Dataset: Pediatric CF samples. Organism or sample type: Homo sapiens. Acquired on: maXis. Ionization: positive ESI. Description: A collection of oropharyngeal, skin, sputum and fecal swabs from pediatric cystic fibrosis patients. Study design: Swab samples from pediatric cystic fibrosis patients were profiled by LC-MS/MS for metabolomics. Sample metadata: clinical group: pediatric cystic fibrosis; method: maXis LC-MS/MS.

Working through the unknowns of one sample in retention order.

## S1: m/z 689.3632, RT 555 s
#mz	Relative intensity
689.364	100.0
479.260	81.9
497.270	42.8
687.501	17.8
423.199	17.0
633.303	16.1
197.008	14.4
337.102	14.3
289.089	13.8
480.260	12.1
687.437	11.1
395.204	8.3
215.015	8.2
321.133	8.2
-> Neutral losses: C4H8 to 633.303. No confident formula. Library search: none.

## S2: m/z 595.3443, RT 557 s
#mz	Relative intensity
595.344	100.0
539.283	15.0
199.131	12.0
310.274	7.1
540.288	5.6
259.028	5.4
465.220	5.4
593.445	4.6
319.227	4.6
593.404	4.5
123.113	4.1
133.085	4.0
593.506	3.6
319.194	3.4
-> Neutral losses: C4H8 to 539.283. No confident formula. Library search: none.

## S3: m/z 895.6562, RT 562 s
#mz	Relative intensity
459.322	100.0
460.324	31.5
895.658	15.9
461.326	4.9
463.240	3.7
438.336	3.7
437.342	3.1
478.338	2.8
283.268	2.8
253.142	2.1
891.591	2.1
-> Ion formula probably C60H88NaO4+. Confidence 0.53.

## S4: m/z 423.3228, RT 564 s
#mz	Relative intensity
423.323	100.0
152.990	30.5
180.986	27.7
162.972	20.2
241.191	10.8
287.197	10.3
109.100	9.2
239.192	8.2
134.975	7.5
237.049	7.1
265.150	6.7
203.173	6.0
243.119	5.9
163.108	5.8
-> Ion formula probably C27H44NaO2+. Another ion of the same compound would help confirm this.

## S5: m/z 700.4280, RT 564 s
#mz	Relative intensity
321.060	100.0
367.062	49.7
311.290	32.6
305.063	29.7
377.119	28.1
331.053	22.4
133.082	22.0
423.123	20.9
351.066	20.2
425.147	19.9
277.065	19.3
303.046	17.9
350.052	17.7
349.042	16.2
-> Ion formula probably C36H62NO12+. A better scan would help confirm this.

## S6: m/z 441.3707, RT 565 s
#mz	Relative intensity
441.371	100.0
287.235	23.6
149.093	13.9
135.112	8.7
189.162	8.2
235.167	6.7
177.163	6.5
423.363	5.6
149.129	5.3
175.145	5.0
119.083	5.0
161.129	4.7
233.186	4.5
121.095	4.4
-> Ion formula C30H49O2+; adduct and structure open. A better scan would help confirm this.

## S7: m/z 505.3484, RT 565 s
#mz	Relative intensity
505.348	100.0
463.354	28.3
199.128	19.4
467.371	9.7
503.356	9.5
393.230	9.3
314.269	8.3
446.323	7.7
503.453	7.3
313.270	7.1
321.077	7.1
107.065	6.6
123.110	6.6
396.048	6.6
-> Ion formula probably C28H50NaO6+. A better scan would help confirm this.

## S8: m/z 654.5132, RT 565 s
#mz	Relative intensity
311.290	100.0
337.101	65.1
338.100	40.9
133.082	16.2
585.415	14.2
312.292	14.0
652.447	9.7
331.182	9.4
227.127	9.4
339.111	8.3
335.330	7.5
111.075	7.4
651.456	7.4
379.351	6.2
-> Ion C34H72NO10+, likely [M+NH4]+ of C34H68O10; structure open.

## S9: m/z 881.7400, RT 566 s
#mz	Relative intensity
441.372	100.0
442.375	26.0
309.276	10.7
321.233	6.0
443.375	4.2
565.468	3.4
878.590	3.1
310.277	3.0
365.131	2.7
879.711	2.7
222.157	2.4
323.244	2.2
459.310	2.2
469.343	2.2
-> Ion formula probably C60H97O4+. A better scan would help confirm this. Confidence 0.77.
Peak assignments: 441.372 C30H49O2+

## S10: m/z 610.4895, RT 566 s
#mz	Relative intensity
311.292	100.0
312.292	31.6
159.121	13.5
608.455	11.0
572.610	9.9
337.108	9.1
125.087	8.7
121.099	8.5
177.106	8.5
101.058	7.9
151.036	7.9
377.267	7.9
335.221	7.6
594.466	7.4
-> Ion C32H68NO9+, likely [M+NH4]+ of C32H64O9; structure open. Class: Fatty Acyls. A better scan would help confirm this. Confidence 0.83.
Peak assignments: 335.221 C20H31O4+; 311.292 C20H39O2+
Possible structures for C32H64O9 [M+NH4]+ (probability): CCCCCCCCCCCCCCCCCC(=O)OCCOCCOCCOCCOCCOCCOCCO 0.46; not listed 0.54

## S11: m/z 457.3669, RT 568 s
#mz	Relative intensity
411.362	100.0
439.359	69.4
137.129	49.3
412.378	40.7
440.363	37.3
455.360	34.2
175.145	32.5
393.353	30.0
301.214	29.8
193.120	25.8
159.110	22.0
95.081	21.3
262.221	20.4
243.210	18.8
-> Ion C30H49O3+, likely [M+H]+ of C30H48O3; structure open. Much of the strong signal is not assigned to this ion.

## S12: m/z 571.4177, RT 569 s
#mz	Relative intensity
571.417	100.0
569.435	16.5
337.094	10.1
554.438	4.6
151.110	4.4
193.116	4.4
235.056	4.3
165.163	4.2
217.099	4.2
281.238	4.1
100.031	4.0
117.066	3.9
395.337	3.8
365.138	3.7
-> By mass alone: 165.163 C12H21+, 117.066 C4H9N2O2+. No confident formula. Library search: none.

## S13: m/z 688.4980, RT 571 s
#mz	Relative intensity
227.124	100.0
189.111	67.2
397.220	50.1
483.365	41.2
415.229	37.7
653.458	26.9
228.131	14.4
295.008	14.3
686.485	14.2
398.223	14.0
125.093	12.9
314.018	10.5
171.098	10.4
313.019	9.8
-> Ion formula C37H70NO10+; adduct and structure open. Much of the strong signal is not assigned to this ion.

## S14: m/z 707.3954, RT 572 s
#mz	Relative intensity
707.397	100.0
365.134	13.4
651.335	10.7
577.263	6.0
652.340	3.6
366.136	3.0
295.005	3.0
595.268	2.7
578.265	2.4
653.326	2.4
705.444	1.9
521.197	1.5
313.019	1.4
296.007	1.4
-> Ion formula probably C36H60NaO12+. Confidence 0.57.
Peak assignments: 707.397 precursor; 651.335 C32H52NaO12+ (C4H8 lost); 595.268 C28H44NaO12+; 577.263 C28H42NaO11+; 521.197 C24H34NaO11+; 313.019 C12H9O10+; 295.005 C10H8NaO9+

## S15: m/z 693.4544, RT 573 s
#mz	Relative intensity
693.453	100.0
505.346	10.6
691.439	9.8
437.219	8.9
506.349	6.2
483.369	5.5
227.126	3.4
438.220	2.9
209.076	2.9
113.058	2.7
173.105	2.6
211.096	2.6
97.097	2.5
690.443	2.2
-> Ion formula C37H66NaO10+; adduct and structure open. A better scan would help confirm this.

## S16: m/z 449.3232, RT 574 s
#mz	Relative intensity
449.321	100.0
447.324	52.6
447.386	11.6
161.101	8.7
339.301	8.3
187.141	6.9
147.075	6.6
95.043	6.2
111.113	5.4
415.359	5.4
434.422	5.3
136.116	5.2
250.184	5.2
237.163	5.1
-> Ion formula probably C25H46NaO5+. Another ion of the same compound would help confirm this.

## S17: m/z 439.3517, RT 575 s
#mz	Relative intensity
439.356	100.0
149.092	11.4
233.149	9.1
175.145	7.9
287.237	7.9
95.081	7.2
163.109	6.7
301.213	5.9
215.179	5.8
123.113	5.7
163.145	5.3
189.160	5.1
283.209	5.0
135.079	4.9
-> No confident formula. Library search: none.

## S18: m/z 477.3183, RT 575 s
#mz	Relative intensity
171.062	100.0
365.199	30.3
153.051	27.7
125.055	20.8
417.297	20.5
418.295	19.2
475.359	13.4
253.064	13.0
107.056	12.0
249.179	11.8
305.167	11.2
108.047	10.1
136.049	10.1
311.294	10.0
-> Neutral losses: C2H4O2 to 417.297. No confident formula. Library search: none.

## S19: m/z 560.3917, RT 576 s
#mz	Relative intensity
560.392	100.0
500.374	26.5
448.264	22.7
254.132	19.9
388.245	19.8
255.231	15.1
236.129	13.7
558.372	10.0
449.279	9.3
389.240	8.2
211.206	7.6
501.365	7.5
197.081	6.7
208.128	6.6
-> Ion formula probably C31H55NNaO6+. A better scan would help confirm this.

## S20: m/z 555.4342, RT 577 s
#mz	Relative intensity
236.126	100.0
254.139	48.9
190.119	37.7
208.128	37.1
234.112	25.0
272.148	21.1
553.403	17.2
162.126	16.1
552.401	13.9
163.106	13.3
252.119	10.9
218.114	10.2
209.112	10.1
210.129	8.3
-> Ion formula probably C31H59N2O6+. Another ion of the same compound would help confirm this. Confidence 0.72.
Peak assignments: 272.148 C13H22NO5+; 254.139 C13H20NO4+; 236.126 C13H18NO3+; 234.112 C13H16NO3+; 209.112 C7H17N2O5+

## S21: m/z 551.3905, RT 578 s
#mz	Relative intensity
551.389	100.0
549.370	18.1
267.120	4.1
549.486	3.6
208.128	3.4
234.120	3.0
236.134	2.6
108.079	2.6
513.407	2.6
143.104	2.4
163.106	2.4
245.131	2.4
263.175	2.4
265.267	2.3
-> Ion formula probably C30H56NaO7+. Another ion of the same compound would help confirm this.

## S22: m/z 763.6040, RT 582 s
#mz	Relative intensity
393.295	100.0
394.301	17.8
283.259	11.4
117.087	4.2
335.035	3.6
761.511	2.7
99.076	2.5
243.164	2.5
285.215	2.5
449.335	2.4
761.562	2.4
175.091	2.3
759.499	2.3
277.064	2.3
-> Ion formula probably C44H84NaO8+. Confidence 0.78.
Peak assignments: 393.295 C22H42NaO4+

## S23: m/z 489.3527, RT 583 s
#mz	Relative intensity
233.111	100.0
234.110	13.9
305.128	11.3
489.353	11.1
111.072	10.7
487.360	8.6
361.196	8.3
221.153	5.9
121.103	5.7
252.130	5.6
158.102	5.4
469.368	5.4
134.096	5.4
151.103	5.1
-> Ion formula probably C28H50NaO5+. A better scan would help confirm this. Much of the strong signal is not assigned to this ion.

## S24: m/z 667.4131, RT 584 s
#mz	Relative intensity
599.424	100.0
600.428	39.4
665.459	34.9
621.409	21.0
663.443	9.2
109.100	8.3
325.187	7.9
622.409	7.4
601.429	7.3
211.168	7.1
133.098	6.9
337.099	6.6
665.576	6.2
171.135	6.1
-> Ion formula probably C38H60NaO8+. A better scan would help confirm this. Confidence 0.79.
Peak assignments: 621.409 C37H58NaO6+ (CH2O2 lost); 211.168 C13H23O2+

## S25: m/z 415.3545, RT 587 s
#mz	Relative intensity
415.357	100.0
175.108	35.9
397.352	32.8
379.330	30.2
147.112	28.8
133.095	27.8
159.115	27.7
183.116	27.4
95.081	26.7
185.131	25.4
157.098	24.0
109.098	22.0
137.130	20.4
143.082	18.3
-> Ion formula probably C28H47O2+. Much of the strong signal is not assigned to this ion.

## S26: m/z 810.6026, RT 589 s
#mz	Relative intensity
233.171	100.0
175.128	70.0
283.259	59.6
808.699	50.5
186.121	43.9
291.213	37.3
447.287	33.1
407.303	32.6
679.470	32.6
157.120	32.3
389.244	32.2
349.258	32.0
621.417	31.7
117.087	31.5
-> Ion formula probably C46H85NO8P+. A better scan would help confirm this.

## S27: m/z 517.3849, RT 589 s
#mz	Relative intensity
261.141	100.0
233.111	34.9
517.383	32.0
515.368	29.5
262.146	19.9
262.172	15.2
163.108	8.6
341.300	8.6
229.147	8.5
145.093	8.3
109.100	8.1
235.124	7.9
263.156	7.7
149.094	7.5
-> Ion formula C30H54NaO5+; adduct and structure open. A better scan would help confirm this. Much of the strong signal is not assigned to this ion.

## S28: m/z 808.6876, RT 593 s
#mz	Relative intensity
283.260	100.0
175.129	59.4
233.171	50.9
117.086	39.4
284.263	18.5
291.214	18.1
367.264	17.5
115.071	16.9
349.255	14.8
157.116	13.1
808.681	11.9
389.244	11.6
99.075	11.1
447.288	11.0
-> Ion formula probably C45H94NO10+. A better scan would help confirm this. Much of the strong signal is not assigned to this ion.

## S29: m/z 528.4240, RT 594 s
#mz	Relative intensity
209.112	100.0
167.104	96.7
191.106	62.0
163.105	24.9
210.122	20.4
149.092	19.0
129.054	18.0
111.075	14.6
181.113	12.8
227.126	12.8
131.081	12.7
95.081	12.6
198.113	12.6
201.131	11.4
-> Ion formula probably C30H58NO6+. Much of the strong signal is not assigned to this ion.
